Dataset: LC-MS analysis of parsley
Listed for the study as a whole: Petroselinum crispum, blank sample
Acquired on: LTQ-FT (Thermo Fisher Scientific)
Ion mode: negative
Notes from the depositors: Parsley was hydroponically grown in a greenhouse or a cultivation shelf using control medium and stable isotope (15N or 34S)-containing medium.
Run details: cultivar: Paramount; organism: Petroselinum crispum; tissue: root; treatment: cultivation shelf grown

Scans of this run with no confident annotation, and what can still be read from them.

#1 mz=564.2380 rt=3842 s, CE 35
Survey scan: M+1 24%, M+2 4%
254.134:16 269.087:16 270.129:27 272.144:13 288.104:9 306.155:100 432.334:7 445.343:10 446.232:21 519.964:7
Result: Candidate ion formulas, none certain: C27H38N3O8S- (61% of fragment height).

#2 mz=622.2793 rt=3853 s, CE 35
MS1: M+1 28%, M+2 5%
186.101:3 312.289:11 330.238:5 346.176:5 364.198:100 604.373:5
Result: Candidate ion formulas, none certain: C30H44N3O9S- (81% of fragment height).

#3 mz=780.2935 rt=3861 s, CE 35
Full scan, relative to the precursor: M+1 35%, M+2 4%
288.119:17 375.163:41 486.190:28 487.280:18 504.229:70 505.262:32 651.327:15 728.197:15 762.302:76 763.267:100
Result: Neutral losses: NH3 to 763.267.

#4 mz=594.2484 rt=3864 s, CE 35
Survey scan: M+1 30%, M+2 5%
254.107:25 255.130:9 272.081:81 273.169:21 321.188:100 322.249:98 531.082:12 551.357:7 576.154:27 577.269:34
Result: Candidate ion formulas, none certain: C28H40N3O9S- (64% of fragment height).

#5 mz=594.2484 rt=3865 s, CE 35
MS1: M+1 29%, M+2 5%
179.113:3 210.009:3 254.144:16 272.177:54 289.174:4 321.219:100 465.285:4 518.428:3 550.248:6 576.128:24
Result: Candidate ion formulas, none certain: C28H40N3O9S- (73% of fragment height).

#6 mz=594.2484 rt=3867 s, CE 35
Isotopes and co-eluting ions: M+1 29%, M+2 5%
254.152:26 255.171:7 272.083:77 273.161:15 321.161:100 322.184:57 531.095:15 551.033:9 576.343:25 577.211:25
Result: Candidate ion formulas, none certain: C28H40N3O9S- (67% of fragment height).

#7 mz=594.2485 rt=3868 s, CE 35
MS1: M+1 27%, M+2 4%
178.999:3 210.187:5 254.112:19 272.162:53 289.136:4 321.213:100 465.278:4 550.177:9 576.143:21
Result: Candidate ion formulas, none certain: C28H40N3O9S- (76% of fragment height).

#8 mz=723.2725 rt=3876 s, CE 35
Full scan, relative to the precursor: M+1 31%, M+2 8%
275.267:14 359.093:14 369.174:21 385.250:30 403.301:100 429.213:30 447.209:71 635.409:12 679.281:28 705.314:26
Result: Candidate ion formulas, none certain: C32H43N4O15- (72% of fragment height).

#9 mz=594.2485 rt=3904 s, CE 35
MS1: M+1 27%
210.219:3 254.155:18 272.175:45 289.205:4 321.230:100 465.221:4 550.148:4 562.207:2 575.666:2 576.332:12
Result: Candidate ion formulas, none certain: C28H40N3O9S- (68% of fragment height).

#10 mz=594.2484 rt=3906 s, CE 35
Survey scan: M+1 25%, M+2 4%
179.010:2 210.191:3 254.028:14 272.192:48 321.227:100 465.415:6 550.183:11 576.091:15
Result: Unassigned.

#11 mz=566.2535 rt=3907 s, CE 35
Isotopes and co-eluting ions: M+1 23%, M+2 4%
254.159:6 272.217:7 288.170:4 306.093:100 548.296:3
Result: Candidate ion formulas, none certain: C27H40N3O8S- (66% of fragment height).

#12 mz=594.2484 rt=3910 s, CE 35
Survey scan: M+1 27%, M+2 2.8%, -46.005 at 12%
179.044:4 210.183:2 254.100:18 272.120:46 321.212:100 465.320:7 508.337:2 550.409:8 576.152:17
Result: Candidate ion formulas, none certain: C28H40N3O9S- (61% of fragment height).

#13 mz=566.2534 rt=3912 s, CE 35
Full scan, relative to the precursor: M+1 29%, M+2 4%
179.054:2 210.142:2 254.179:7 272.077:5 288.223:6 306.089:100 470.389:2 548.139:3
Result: Candidate ion formulas, none certain: C27H40N3O8S- (73% of fragment height).

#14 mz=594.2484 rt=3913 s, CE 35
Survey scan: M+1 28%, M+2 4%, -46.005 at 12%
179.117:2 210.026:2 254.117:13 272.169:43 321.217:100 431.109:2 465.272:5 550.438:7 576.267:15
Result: Candidate ion formulas, none certain: C28H40N3O9S- (76% of fragment height).

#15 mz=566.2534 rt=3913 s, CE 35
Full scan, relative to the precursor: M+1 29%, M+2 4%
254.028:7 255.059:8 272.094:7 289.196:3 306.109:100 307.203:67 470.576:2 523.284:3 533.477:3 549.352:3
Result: Candidate ion formulas, none certain: C27H40N3O8S- (68% of fragment height).

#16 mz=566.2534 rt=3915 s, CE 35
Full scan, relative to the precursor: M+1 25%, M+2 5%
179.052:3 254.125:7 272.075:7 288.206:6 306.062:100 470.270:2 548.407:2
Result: Candidate ion formulas, none certain: C27H40N3O8S- (82% of fragment height).

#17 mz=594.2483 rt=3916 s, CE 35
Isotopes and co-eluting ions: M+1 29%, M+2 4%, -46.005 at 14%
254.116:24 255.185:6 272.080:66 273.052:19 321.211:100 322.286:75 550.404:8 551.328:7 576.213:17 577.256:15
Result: Candidate ion formulas, none certain: C28H40N3O9S- (74% of fragment height).

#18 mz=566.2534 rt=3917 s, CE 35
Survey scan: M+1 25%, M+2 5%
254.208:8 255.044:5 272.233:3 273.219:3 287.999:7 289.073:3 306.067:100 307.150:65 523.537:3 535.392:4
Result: Candidate ion formulas, none certain: C27H40N3O8S- (63% of fragment height).

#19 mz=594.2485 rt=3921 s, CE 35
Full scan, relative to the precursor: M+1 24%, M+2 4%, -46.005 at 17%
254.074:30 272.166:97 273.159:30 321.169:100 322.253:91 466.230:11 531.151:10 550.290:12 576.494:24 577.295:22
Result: Candidate ion formulas, none certain: C28H40N3O9S- (61% of fragment height).

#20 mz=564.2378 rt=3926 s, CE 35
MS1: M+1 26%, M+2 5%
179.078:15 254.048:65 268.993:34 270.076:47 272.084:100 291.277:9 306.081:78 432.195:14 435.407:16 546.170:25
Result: Neutral losses: C5H8O4 to 432.195. Candidate ion formulas, none certain: C27H38N3O8S- (68% of fragment height). The first would be C27H39N3O8S as [M-H]-.

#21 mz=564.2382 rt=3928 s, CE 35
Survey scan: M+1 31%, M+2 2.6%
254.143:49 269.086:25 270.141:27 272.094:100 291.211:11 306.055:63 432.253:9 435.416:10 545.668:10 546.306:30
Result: Candidate ion formulas, none certain: C27H38N3O8S- (73% of fragment height).

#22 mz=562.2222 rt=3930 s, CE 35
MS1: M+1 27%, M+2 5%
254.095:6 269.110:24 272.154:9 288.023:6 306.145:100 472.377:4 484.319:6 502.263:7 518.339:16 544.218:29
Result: Candidate ion formulas, none certain: C27H36N3O8S- (55% of fragment height).

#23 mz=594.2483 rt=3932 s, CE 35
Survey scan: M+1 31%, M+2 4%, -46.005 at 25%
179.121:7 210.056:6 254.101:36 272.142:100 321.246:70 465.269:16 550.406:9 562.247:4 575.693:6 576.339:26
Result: Candidate ion formulas, none certain: C28H40N3O9S- (57% of fragment height).

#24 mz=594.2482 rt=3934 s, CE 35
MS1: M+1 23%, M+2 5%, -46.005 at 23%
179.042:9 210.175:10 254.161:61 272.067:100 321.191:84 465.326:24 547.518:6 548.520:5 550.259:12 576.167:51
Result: Neutral losses: CO2 to 550.259. Candidate ion formulas, none certain: C28H40N3O9S- (52% of fragment height).

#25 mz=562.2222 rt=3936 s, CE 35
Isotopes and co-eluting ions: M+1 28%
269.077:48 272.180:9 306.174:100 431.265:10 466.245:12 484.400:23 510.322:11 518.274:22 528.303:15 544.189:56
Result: Candidate ion formulas, none certain: C27H36N3O8S- (56% of fragment height).

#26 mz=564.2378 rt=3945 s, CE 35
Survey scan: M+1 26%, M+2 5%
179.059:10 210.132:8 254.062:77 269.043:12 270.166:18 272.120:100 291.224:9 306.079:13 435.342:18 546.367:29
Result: Candidate ion formulas, none certain: C27H38N3O8S- (74% of fragment height).

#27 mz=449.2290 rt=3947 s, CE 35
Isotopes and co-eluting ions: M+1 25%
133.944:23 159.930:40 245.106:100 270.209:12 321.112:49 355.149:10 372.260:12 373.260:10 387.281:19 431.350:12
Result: Best ion formula, uncertain: C23H33N2O7-. Confidence 0.66.
Peak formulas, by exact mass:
  245.106 = C14H15NO3-•
  270.209 = C15H28NO3-
  321.112 = C20H17O4-

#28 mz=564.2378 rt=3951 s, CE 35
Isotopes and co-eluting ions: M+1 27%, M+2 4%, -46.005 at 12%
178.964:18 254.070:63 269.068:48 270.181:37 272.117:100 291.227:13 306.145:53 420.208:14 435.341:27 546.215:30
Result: Candidate ion formulas, none certain: C27H38N3O8S- (68% of fragment height).

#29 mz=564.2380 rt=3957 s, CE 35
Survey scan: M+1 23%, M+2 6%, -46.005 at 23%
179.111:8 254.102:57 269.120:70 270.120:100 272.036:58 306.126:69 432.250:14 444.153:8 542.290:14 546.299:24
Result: Candidate ion formulas, none certain: C27H38N3O8S- (67% of fragment height).

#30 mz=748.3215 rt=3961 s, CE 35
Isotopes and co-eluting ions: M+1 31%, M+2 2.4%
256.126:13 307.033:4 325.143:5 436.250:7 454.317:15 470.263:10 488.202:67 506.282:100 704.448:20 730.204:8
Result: Candidate ion formulas, none certain: C44H47FN3O5S- (82% of fragment height).
